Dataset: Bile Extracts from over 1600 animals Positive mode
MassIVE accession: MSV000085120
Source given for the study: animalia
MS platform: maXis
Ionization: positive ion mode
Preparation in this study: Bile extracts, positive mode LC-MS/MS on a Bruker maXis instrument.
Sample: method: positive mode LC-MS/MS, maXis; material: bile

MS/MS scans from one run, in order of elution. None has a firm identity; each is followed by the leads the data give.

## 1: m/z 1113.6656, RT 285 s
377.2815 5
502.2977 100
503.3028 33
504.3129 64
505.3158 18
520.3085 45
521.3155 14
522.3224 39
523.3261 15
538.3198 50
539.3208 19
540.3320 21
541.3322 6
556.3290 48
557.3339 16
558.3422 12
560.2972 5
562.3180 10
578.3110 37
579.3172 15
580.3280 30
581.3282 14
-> Tentative composition C58H99N2O14S2+. What was isolated is the M+2 isotope of that ion.

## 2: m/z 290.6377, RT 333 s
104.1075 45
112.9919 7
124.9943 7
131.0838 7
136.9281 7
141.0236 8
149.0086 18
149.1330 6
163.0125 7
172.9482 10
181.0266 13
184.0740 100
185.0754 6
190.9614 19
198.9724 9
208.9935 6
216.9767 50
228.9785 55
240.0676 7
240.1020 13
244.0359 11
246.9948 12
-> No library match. Formula: undetermined.

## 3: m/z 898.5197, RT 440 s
184.0721 25
185.0735 3
277.1801 3
313.2102 5
331.1878 5
349.1972 2
375.2254 4
544.2545 4
554.2424 2
713.4963 2
715.2064 2
715.2441 3
715.2928 5
715.4540 100
716.3231 5
716.4604 46
717.4598 11
839.3586 7
839.4461 22 C45H69NaO11P+ (loss of C3H9N)
840.4444 13 C44H68NNaO11P+ (loss of C4H10)
841.4578 5 C45H71NaO11P+ (loss of C3H7N)
898.5195 14 C48H78NNaO11P+ (precursor)
-> C48H78NNaO11P+; most likely C48H78NO11P as [M+Na]+. No structure assigned. Confidence 0.83.

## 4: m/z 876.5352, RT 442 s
184.0726 100 C5H15NO4P+
185.0739 8
691.2455 2
691.3149 3
691.4523 47
692.4554 20
693.4626 8
815.4472 11
816.4454 7
817.4537 3
874.4969 5
876.5306 5 C48H79NO11P+ (precursor)
-> Tentatively CCC=CCC(O)C=CC=CC=CC(O)CC=CCC=CCCC(=O)OC(COC(=O)CCCCCCCCc1oc(CCC)c(C)c1C)COP(=O)([O-])OCC[N+](C)(C)C or a related isomer (C48H78NO11P, [M+H]+). Confidence 0.50.

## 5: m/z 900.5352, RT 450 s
146.9835 3
184.0246 2
184.0710 26
185.0759 3
301.1969 2
713.5087 2
715.4357 4
715.4714 6
716.4674 4
717.2347 3
717.2752 3
717.4705 100
718.3138 2
718.4756 40
719.4819 16
720.4744 4
841.4675 24
842.4597 11 C44H70NNaO11P+ (loss of C4H10)
843.4705 6 C45H73NaO11P+ (loss of C3H7N)
900.5381 14 C48H80NNaO11P+ (precursor)
-> Probably PC 40:8;O3, C48H80NO11P, as [M+Na]+. Confidence 0.76.

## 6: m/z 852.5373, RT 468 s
146.9850 4
174.9493 4
184.0736 100
186.0767 5
200.9537 3
226.9526 4
349.1896 4
378.9050 5
381.2999 7 C23H41O4+
668.5502 6
669.3644 3
669.4716 54
670.4797 18
671.4882 6
672.4681 4
672.5284 4
713.5023 3
793.4071 5
793.4826 6
794.4741 5
795.4907 4
852.5477 7
-> Tentative composition C46H79NO11P+. Confidence 0.58.
Structure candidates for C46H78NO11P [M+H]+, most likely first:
- CCC=CCC=CCC=CCC=CCC(O)C(O)CCCC(=O)OC(COC(=O)CCCCCCCCc1oc(CCC)c(C)c1C)COP(=O)([O-])OCC[N+](C)(C)C 10%
- CCC=CCC=CCC=CCC=CCC(O)C(O)CCCC(=O)OCC(COP(=O)([O-])OCC[N+](C)(C)C)OC(=O)CCCCCCCCc1oc(CCC)c(C)c1C 10%
- CCC=CCC=CCC=CCCCCCCCC(=O)OCC(COP(=O)([O-])OCC[N+](C)(C)C)OC(=O)CCCC=CCC1C(=O)CC(O)C1C=CC(O)CCCCC 4%
- not listed 76%

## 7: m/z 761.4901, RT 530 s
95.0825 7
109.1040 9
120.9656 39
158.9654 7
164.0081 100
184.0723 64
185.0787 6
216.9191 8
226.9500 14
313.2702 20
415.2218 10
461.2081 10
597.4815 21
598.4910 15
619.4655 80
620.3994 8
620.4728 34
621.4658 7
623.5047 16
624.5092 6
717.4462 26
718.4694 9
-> Tentative composition C43H71NO8P+. What was isolated is the M+1 isotope of that ion.

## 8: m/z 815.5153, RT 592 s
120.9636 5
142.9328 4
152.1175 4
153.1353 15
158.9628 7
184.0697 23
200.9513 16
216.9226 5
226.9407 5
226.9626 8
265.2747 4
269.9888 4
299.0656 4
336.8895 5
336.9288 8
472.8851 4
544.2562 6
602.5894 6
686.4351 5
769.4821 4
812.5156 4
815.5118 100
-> A weak lead: PS 36:5;O, C42H72NO11P, [M+NH4]+.

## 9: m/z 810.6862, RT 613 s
158.9644 4
200.9495 7
226.9531 6
252.2679 6 C17H34N+
264.2673 100 C18H34N+
265.2695 19
266.2673 3
282.2789 8 C18H36NO+
283.2815 5
369.3624 3
600.6069 3
612.6051 3
613.6097 3
614.6083 3
630.6093 11 C46H78+•
631.6339 4
792.6766 5
793.6429 2
806.6445 14
807.6578 15
808.4822 4
808.6481 4
-> C48H92NO8+; most likely C48H91NO8 as [M+H]+. No structure assigned. Likely class: Sphingolipids. Confidence 0.94.
